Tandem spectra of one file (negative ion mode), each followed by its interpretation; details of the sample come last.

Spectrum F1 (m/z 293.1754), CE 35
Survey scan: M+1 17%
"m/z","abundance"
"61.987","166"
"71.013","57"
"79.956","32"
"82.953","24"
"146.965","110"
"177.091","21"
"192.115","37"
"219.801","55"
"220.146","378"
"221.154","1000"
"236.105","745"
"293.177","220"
Ion formula C17H25O4-; adduct and structure open. A better scan would help confirm this. Retention time: 0.1 min.

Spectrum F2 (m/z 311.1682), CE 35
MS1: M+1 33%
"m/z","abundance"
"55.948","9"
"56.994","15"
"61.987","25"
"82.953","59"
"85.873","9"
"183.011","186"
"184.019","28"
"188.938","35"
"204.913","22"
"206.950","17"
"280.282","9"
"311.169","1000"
Ion formula probably C17H27O3S-. A better scan would help confirm this. Retention time: 0.1 min.

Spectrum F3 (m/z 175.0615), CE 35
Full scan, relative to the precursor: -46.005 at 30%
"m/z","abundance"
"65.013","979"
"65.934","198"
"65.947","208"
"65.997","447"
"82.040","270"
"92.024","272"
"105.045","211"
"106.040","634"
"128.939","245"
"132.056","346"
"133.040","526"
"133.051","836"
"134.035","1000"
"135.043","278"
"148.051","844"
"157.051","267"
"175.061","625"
Losses from the precursor: H2O to 157.051, HCN to 148.051, C2H2O to 133.051, HNCO to 132.056. Low-mass fragments fit 133.051 C5H9O4-. Retention time: 0.1 min.

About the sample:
MS platform: Q Exactive
Setting: Puget Sound seawater, 8 m depth, summer
Dose: 90 nM
Treatment: 13C7,15N-labelled homarine
Time: 12 hours
Latitude and longitude as deposited: 48.15 N, 123.01 W
Method: HILIC negative mode DDA
Material: marine particulate matter on filter
Title: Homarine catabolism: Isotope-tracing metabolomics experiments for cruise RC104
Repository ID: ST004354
